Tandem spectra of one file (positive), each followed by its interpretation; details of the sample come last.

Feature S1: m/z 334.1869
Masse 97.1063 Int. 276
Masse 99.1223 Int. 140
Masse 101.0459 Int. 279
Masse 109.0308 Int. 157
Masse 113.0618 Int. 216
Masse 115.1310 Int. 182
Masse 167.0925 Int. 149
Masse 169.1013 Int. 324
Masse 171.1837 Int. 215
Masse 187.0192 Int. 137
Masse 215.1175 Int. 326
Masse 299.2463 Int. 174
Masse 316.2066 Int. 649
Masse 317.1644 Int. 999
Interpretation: Unknown. Retention time: 15.4 min.

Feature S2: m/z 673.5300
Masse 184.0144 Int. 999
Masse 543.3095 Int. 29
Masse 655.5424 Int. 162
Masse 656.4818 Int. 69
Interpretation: Likely the lipid SM 32:2;O2 (C37H73N2O6P, [M+H]+). A better scan would help confirm this. Retention time: 14.1 min.

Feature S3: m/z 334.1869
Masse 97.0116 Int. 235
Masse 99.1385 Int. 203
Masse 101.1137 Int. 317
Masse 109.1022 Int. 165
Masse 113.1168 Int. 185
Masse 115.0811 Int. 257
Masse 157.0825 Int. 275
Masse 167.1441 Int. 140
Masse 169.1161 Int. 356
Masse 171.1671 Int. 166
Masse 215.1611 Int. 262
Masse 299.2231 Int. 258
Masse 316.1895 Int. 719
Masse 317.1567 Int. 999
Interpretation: Small ions: 167.1441 C11H19O+. Retention time: 14.3 min.

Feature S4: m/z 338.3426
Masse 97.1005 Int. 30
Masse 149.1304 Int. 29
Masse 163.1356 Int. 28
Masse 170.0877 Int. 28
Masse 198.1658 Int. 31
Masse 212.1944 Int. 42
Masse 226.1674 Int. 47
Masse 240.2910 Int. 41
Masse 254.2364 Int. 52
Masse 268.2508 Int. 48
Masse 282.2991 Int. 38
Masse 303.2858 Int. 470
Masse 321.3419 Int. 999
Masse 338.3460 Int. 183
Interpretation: Composition C22H44NO+; not identified further. A better scan would help confirm this. Retention time: 14.1 min.

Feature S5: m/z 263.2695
Masse 104.9925 Int. 90
Masse 123.0808 Int. 25
Masse 132.1388 Int. 999 <C7H18NO+ loss of C7H17NO>
Masse 137.0968 Int. 25
Masse 146.1548 Int. 22
Masse 203.1072 Int. 28
Masse 217.1598 Int. 22
Masse 245.1180 Int. 20
Masse 245.1541 Int. 37
Interpretation: Tentative composition C14H35N2O2+. Retention time: 15.7 min.

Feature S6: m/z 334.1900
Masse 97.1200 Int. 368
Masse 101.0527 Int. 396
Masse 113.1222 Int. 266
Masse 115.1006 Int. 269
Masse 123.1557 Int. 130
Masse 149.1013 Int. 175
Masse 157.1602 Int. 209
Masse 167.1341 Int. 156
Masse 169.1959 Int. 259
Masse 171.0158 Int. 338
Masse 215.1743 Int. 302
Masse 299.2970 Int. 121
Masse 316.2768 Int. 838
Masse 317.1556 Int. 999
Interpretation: Small ions: 169.1959 C12H25+. Retention time: 15.7 min.

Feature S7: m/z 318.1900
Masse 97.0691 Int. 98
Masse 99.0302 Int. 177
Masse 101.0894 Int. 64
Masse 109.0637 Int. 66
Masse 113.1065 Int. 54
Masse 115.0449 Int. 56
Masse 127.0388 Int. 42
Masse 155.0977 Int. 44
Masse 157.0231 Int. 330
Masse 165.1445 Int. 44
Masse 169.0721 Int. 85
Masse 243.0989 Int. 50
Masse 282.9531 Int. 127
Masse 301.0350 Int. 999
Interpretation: Composition C15H28NO6+; not identified further. A better scan would help confirm this. Some main peaks are unassigned, so the spectrum may be mixed. Retention time: 14.1 min.

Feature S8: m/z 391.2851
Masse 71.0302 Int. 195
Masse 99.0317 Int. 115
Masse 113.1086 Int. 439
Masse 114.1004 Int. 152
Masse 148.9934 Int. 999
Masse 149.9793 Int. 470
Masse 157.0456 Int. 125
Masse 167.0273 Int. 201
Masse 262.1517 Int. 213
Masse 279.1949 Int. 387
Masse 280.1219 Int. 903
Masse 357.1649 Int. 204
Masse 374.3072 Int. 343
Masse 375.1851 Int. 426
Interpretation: Tentative composition C24H39O4+. Some main peaks are unassigned, so the spectrum may be mixed. Retention time: 16.2 min.

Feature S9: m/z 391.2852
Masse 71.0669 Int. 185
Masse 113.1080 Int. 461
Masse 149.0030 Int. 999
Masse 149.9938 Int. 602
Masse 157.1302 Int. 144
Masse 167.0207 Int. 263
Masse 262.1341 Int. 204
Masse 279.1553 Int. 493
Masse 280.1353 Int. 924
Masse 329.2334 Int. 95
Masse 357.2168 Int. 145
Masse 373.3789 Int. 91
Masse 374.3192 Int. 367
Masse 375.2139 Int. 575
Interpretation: Tentative composition C24H39O4+. A better scan would help confirm this. Some main peaks are unassigned, so the spectrum may be mixed. Retention time: 14.7 min.

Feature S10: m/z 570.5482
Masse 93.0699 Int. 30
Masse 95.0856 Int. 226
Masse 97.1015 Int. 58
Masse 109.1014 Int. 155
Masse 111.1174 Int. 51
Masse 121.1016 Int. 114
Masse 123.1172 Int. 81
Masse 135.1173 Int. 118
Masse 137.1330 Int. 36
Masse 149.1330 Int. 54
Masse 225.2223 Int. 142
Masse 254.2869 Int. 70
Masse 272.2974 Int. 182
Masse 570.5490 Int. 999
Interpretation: Small ions: 149.1330 C11H17+, 137.1330 C10H17+, 135.1173 C10H15+, 123.1172 C9H15+, 121.1016 C9H13+, 111.1174 C8H15+, 109.1014 C8H13+, 97.1015 C7H13+, 95.0856 C7H11+, 93.0699 C7H9+. Retention time: 16.0 min.

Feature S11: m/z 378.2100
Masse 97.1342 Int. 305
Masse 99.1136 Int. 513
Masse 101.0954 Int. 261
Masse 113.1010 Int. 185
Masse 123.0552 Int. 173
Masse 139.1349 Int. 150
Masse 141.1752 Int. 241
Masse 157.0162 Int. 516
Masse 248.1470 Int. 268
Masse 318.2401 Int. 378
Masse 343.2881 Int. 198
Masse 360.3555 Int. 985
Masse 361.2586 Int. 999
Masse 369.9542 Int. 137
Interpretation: Unknown. Retention time: 16.1 min.

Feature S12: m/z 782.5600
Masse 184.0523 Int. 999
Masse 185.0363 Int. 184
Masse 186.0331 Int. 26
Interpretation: A weak lead: PC 36:5, C44H79NO8P, [M]+. The selected precursor is its M+2 isotope peak. Retention time: 16.1 min.

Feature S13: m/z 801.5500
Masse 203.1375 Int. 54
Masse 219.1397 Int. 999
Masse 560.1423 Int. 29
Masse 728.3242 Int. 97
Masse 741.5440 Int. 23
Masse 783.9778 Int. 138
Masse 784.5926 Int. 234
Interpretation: Tentative composition C48H73N4O6+. A better scan would help confirm this. Retention time: 14.6 min.

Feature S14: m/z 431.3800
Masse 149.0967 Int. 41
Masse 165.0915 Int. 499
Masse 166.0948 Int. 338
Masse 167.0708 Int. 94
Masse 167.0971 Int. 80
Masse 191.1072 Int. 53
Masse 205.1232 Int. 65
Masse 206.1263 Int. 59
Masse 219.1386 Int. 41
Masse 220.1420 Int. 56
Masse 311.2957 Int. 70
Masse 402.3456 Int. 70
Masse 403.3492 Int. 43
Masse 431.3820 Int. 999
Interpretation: Small ions: 149.0967 C10H13O+. Retention time: 15.9 min.

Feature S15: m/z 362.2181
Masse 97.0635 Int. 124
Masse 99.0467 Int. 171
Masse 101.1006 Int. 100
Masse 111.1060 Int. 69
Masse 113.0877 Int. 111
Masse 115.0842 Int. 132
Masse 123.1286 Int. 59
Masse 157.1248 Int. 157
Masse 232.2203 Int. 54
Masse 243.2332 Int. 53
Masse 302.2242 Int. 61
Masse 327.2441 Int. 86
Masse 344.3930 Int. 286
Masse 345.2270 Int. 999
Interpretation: Composition C17H32NO7+; not identified further. A better scan would help confirm this. Retention time: 14.7 min.

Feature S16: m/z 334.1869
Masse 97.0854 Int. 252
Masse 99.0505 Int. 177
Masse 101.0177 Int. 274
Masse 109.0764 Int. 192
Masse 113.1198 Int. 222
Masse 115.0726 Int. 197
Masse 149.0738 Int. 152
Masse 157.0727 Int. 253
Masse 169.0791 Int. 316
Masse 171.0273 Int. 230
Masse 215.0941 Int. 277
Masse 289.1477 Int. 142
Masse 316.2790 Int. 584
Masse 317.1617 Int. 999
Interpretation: Losses from the precursor: NH3 to 317.1617. Small ions: 109.0764 C6H9N2+. Retention time: 14.9 min.

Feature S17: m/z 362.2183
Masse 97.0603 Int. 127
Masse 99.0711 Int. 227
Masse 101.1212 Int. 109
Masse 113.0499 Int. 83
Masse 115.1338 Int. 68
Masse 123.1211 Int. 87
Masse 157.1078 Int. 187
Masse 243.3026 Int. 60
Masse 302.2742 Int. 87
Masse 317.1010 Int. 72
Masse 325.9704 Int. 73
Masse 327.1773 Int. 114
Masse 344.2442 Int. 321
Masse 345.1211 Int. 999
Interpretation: Composition C17H32NO7+; not identified further. A better scan would help confirm this. Some main peaks are unassigned, so the spectrum may be mixed. Retention time: 14.3 min.

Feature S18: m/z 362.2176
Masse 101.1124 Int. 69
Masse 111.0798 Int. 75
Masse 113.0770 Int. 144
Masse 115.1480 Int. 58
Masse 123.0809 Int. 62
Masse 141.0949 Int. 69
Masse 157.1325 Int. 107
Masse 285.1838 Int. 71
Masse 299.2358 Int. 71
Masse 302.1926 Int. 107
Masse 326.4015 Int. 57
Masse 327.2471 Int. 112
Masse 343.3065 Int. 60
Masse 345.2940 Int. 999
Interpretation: Composition C17H32NO7+; not identified further. A better scan would help confirm this. Retention time: 15.2 min.

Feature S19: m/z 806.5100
Masse 241.1385 Int. 67
Masse 370.1868 Int. 447 <C19H27N2NaO4+•>
Masse 588.3909 Int. 999 <C35H53N2NaO4+•>
Masse 589.3766 Int. 54 <C38H50N2NaO2+>
Interpretation: Ion C48H69N3NaO6+, likely [M+Na]+ of C48H69N3O6; structure open. A better scan would help confirm this. Retention time: 14.5 min.
Chance of each structure for C48H69N3O6 [M+Na]+: Irganox 3114, CC(C)(C)c1cc(Cn2c(=O)n(Cc3cc(C(C)(C)C)c(O)c(C(C)(C)C)c3)c(=O)n(Cc3cc(C(C)(C)C)c(O)c(C(C)(C)C)c3)c2=O)cc(C(C)(C)C)c1O 0.30 | none of these 0.70

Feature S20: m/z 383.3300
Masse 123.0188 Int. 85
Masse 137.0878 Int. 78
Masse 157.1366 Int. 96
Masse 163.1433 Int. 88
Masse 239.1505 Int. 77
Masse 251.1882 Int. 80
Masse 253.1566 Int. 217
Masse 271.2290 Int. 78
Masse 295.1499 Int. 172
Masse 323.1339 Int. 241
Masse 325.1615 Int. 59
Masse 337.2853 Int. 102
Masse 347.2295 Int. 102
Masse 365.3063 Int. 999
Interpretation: Tentative composition C27H43O+. A better scan would help confirm this. Retention time: 14.0 min.

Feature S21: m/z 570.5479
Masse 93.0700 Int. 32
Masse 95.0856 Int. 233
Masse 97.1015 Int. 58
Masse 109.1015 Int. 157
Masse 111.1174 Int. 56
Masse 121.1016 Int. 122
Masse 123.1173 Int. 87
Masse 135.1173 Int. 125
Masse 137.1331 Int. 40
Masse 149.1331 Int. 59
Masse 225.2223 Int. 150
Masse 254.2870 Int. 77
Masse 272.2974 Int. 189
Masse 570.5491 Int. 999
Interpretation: Small ions: 149.1331 C11H17+, 137.1331 C10H17+, 135.1173 C10H15+, 123.1173 C9H15+, 121.1016 C9H13+, 111.1174 C8H15+, 109.1015 C8H13+, 97.1015 C7H13+, 95.0856 C7H11+, 93.0700 C7H9+. Retention time: 15.6 min.

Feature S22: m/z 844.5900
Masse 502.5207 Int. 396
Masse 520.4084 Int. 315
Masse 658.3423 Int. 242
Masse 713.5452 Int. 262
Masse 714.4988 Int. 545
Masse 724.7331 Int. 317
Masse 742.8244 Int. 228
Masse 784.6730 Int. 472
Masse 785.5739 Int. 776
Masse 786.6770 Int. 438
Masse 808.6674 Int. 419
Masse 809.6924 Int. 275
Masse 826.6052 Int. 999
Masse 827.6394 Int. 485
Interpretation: Tentative composition C49H83NO8P+. A better scan would help confirm this. Retention time: 14.5 min.

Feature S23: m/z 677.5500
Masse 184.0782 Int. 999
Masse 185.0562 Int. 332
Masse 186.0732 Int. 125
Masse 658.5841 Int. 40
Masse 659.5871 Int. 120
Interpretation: Reads as inorganic or metal-containing ion. A better scan would help confirm this. Retention time: 16.0 min.

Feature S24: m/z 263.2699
Masse 104.9925 Int. 106
Masse 123.0810 Int. 20
Masse 132.1387 Int. 999 <C7H18NO+ loss of C7H17NO>
Masse 146.1544 Int. 30
Masse 203.1069 Int. 23
Masse 245.1180 Int. 27
Masse 245.1544 Int. 42
Masse 245.2279 Int. 22
Interpretation: Tentative composition C14H35N2O2+. Retention time: 14.4 min.

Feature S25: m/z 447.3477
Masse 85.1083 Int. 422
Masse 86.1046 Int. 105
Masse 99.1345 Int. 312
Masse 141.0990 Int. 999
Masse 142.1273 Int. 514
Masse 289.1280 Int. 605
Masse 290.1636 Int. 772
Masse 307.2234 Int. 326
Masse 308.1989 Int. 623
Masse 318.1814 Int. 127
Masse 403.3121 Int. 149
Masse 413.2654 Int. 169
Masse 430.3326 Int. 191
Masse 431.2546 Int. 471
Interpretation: Tentative composition C28H47O4+. A better scan would help confirm this. Some main peaks are unassigned, so the spectrum may be mixed. Retention time: 15.2 min.

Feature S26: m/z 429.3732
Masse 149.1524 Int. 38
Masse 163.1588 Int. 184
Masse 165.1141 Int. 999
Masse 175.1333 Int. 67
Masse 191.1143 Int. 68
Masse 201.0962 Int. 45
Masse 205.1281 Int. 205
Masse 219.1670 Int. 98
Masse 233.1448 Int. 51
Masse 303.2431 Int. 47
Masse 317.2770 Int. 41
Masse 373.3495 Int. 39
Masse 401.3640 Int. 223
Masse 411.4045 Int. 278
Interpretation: Tentative composition C29H49O2+. A better scan would help confirm this. Some main peaks are unassigned, so the spectrum may be mixed. Retention time: 16.0 min.

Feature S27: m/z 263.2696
Masse 104.9925 Int. 95
Masse 109.1012 Int. 20
Masse 123.0808 Int. 21
Masse 132.1387 Int. 999 <C7H18NO+ loss of C7H17NO>
Masse 137.0966 Int. 22
Masse 203.1075 Int. 21
Masse 217.1590 Int. 21
Masse 245.1176 Int. 24
Masse 245.1544 Int. 49
Masse 245.2275 Int. 23
Interpretation: Tentative composition C14H35N2O2+. Retention time: 14.9 min.

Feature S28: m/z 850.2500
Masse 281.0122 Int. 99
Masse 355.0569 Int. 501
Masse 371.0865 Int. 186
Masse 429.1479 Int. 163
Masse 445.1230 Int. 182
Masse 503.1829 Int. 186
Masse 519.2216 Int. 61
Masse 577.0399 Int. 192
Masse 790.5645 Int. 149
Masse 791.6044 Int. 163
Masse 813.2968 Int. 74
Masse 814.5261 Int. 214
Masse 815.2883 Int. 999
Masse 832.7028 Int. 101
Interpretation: Reads as siloxane background ion. A better scan would help confirm this. Retention time: 15.8 min.

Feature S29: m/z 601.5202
Masse 93.0699 Int. 129 <C7H9+>
Masse 95.0856 Int. 435 <C7H11+>
Masse 97.1012 Int. 143 <C7H13+>
Masse 107.0857 Int. 126 <C8H11+>
Masse 109.1014 Int. 311 <C8H13+>
Masse 121.1015 Int. 250 <C9H13+>
Masse 123.1171 Int. 190 <C9H15+>
Masse 135.1172 Int. 241 <C10H15+>
Masse 137.1330 Int. 99 <C10H17+>
Masse 149.1330 Int. 128 <C11H17+>
Masse 163.1487 Int. 92 <C12H19+>
Masse 263.2379 Int. 170 <C18H31O+>
Masse 265.2535 Int. 196 <C18H33O+>
Masse 601.5214 Int. 999 <C39H69O4+ precursor>
Interpretation: Ion C39H69O4+, likely [M+H-H2O]+ of C39H70O5; structure open. Retention time: 15.4 min.

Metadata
Sample origin: Homo sapiens
Acquired on: LTQ Velos ETD
Material: blood plasma
Method: LC-MS/MS lipidomics positive mode
Clinical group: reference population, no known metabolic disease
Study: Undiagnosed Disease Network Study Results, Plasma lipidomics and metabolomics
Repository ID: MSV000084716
